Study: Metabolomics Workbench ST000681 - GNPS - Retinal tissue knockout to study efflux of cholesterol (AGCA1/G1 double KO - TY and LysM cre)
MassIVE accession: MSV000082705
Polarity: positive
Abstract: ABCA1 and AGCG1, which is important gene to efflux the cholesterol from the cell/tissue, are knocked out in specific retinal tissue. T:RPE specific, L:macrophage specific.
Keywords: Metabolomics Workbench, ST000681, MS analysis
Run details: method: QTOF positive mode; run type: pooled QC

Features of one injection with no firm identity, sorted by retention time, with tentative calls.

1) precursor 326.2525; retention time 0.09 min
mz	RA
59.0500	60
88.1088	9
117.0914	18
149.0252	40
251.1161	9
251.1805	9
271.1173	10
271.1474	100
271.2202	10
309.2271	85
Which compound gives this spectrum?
Ion formula probably C15H36NO6+. A better scan would help confirm this. Estimated probability 0.69.
Chance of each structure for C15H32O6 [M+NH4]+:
- PPG (5), CC(O)COC(C)COC(C)COC(C)COC(C)CO, p=8%
- OCCCOCCCOCCCOCCCOCCCO, p=8%
- none of these, p=84%
Assigned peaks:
- 59.0500 = C3H7O+
- 117.0914 = C6H13O2+
- 309.2271 = C15H33O6+ (NH3 lost)

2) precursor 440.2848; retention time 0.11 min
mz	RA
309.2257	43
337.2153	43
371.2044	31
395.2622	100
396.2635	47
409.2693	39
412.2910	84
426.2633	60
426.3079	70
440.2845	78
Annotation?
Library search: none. No confident formula. Losses from the precursor: CH3NO to 395.2622.

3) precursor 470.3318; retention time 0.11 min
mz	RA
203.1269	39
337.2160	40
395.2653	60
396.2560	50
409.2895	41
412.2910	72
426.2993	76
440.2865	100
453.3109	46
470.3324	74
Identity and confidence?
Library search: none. No confident formula.

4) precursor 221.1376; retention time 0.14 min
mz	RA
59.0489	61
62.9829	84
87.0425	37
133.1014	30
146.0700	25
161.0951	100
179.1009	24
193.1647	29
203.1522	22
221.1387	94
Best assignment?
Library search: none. No confident formula. By mass alone: 133.1014 C10H13+, 59.0489 C3H7O+.

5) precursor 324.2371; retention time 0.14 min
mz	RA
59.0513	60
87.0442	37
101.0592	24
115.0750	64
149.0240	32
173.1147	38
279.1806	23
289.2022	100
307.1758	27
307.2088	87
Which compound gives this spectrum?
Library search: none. Ranked ion formulas (unconfirmed): C15H34NO6+, score 0.38. Losses from the precursor: NH3 to 307.2088. By mass alone: 87.0442 C4H7O2+.

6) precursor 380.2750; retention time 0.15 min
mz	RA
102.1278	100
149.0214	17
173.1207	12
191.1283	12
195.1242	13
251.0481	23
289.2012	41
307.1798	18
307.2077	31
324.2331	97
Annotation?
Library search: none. No confident formula. By mass alone: 102.1278 C6H16N+.

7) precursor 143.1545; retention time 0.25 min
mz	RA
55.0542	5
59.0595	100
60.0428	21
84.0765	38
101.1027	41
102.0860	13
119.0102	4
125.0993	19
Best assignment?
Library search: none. No confident formula. By mass alone: 59.0595 C2H7N2+, 55.0542 C4H7+.

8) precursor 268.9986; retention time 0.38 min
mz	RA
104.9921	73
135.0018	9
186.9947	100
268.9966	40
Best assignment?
Probably not a sample metabolite as such: salt cluster ion, C6H9O6Na4+. Estimated probability 0.97.

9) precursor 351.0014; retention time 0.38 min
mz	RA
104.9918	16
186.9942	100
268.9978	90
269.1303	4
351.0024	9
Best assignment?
Probably not a sample metabolite as such: salt cluster ion, C8H12O8Na5+. Estimated probability 0.88.

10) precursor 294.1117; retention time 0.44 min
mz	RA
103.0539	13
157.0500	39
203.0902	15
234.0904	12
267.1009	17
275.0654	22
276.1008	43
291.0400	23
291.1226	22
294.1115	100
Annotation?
[M+H]+ of C18H15NO3; best candidate, uncertain: oxaprozin, O=C(O)CCc1nc(-c2ccccc2)c(-c2ccccc2)o1.

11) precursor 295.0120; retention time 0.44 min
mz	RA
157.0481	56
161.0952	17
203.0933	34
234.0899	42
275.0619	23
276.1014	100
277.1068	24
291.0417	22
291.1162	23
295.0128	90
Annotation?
Likely inorganic or metal-containing ion. A better scan would help confirm this. Estimated probability 0.66.

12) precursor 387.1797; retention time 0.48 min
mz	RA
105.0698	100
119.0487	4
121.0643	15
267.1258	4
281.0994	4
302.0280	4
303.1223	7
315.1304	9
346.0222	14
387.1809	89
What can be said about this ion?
Ion formula probably C22H27O6+. A better scan would help confirm this. Estimated probability 0.73.
Chance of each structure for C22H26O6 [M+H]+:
- Cc1ccc(C2OC3COC(c4ccc(C)cc4)OC3C(C(O)CO)O2)cc1, p=24%
- Cc1ccc(C2OC3COC(c4ccccc4C)OC3C(C(O)CO)O2)cc1, p=5%
- Cc1cccc(C2OC3COC(c4cccc(C)c4)OC3C(C(O)CO)O2)c1, p=3%
- Cc1ccccc1C1OC2COC(c3ccccc3C)OC2C(C(O)CO)O1, p=3%
- none of these, p=65%
Assigned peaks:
- 105.0698 = C8H9+
- 119.0487 = C8H7O+
- 121.0643 = C8H9O+
- 303.1223 = C17H19O5+ (C5H8O lost)
- 387.1809 = precursor

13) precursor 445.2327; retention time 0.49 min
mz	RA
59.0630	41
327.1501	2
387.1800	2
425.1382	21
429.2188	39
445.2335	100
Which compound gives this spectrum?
Ion formula probably C24H33N2O6+. This ion alone may not settle the call.

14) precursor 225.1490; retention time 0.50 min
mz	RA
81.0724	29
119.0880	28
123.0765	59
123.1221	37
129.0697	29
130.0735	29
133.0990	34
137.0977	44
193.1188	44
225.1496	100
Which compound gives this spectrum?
Ion formula C13H21O3+; adduct and structure open. Some main peaks are unassigned, so the spectrum may be mixed.

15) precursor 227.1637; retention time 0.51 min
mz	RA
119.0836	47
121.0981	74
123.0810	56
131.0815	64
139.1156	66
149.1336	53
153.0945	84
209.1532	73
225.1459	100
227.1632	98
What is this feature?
Ion formula probably C13H23O3+. Some main peaks are unassigned, so the spectrum may be mixed.

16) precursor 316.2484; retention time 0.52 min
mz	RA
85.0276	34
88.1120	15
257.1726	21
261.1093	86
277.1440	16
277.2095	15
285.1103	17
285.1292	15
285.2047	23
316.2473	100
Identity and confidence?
Ion formula probably C17H34NO4+.

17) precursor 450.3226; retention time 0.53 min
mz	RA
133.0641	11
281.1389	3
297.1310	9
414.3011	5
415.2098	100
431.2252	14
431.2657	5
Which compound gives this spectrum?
Ion formula probably C26H44NO5+. Some main peaks are unassigned, so the spectrum may be mixed.

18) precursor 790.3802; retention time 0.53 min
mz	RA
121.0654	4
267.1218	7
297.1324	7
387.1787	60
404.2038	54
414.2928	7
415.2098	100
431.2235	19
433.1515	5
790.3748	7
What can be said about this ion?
Ion formula probably C44H56NO12+. This ion alone may not settle the call. Estimated probability 0.55.
Assigned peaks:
- 267.1218 = C14H19O5+
- 297.1324 = C15H21O6+
- 387.1787 = C22H27O6+
- 415.2098 = C24H31O6+
- 790.3748 = precursor

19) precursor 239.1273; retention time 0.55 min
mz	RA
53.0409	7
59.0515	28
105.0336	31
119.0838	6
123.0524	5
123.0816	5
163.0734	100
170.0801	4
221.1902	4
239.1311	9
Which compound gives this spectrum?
Ion formula C13H19O4+; adduct and structure open. A better scan would help confirm this. Some main peaks are unassigned, so the spectrum may be mixed.

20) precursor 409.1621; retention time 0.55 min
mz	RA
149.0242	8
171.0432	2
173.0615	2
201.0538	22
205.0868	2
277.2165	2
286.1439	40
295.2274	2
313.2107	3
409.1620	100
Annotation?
Ion formula probably C22H26NaO6+. This ion alone may not settle the call.

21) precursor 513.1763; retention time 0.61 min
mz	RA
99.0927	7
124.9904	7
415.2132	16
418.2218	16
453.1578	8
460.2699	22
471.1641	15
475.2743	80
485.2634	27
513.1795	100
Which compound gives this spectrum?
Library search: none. No confident formula. Losses from the precursor: C2H2O to 471.1641. By mass alone: 99.0927 C5H11N2+.

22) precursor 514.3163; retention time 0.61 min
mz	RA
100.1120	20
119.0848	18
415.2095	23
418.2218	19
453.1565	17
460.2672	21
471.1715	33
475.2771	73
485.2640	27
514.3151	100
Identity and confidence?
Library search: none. No confident formula. By mass alone: 100.1120 C6H14N+.

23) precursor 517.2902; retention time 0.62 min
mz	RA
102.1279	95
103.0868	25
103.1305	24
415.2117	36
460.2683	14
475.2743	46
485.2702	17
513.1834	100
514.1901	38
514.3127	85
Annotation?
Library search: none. No confident formula. By mass alone: 103.0868 C4H11N2O+, 102.1279 C6H16N+.

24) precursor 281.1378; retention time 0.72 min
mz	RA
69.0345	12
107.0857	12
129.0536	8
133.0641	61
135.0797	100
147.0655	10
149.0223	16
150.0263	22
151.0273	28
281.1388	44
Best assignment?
Ion C15H21O5+, likely [M+H]+ of C15H20O5; structure open. Estimated probability 0.75.
Assigned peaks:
- 69.0345 = C4H5O+
- 107.0857 = C8H11+
- 129.0536 = C6H9O3+
- 133.0641 = C9H9O+
- 135.0797 = C9H11O+
- 147.0655 = C6H11O4+
- 149.0223 = C8H5O3+
- 281.1388 = precursor

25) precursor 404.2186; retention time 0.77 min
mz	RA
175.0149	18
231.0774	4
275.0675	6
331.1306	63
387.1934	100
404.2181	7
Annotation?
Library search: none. Ranked ion formulas (unconfirmed): C21H30N3O5+, score 0.79. If C21H30N3O5+: peaks explained: 387.1934 C21H27N2O5+, 331.1306 C17H19N2O5+, 275.0675 C13H11N2O5+.

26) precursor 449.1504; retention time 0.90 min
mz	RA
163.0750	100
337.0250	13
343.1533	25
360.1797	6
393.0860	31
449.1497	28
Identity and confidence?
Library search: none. Ranked ion formulas (unconfirmed): C20H25N4O6S+, score 0.20. Losses from the precursor: C4H8 to 393.0860.

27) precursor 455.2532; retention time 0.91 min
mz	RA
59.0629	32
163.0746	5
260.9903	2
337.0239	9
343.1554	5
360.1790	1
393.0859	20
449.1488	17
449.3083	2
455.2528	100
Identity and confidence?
Ion formula probably C26H35N2O5+. This ion alone may not settle the call.

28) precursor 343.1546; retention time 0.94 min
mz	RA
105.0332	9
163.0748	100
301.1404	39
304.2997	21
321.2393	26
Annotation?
[M+H]+ of C20H22O5, probably Di(propylene glycol) dibenzoate, CC(COCC(C)OC(=O)c1ccccc1)OC(=O)c1ccccc1. Estimated probability 0.76.
Chance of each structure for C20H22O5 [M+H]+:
- Di(propylene glycol) dibenzoate, CC(COCC(C)OC(=O)c1ccccc1)OC(=O)c1ccccc1, p=76%
- 2-(2-benzoyloxypropoxy)propyl benzoate, CC(COC(=O)c1ccccc1)OCC(C)OC(=O)c1ccccc1, p=5%
- none of these, p=19%
Assigned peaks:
- 105.0332 = C7H5O+ benzoyl
- 163.0748 = C10H11O2+
- 301.1404 = C18H21O4+ (C2H2O lost)

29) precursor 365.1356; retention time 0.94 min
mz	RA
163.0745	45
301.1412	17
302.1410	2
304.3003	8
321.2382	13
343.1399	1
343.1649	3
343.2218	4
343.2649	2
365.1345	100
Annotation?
[M+Na]+ of C20H22O5, probably Di(propylene glycol) dibenzoate, CC(COCC(C)OC(=O)c1ccccc1)OC(=O)c1ccccc1. This ion alone may not settle the call. Estimated probability 0.71.
Assigned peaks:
- 163.0745 = C10H11O2+
- 365.1345 = precursor

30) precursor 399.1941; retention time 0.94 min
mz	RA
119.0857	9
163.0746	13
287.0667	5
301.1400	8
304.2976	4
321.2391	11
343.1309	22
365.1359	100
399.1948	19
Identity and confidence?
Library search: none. No confident formula. Losses from the precursor: C4H8 to 343.1309. By mass alone: 119.0857 C9H11+.

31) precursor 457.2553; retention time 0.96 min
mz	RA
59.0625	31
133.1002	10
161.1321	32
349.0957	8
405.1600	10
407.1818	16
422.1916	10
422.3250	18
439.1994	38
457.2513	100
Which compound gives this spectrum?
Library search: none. No confident formula. By mass alone: 161.1321 C12H17+.

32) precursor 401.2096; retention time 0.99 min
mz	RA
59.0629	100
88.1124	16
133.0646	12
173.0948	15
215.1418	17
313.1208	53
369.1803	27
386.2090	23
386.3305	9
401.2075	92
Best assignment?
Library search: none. No confident formula. Losses from the precursor: CH4O to 369.1803. By mass alone: 88.1124 C5H14N+.

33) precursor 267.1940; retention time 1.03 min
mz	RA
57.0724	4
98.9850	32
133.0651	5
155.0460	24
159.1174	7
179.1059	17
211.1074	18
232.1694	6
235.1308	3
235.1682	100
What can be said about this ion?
Ion formula probably C16H27O3+. This spectrum alone may not be enough to confirm it. Estimated probability 0.55.
Assigned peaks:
- 133.0651 = C9H9O+
- 179.1059 = C11H15O2+ (C5H12O lost)
- 235.1682 = C15H23O2+ (CH4O lost)

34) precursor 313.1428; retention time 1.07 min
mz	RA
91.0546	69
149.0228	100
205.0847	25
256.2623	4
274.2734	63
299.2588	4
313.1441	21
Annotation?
Likely Benzyl butyl phthalate, CCCCOC(=O)c1ccccc1C(=O)OCc1ccccc1 or a close isomer (C19H20O4, [M+H]+). Estimated probability 0.78.
Chance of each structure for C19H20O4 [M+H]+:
- Benzyl butyl phthalate, CCCCOC(=O)c1ccccc1C(=O)OCc1ccccc1, p=78%
- none of these, p=22%
Assigned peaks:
- 91.0546 = C7H7+
- 149.0228 = C8H5O3+
- 205.0847 = C12H13O3+
- 313.1441 = precursor
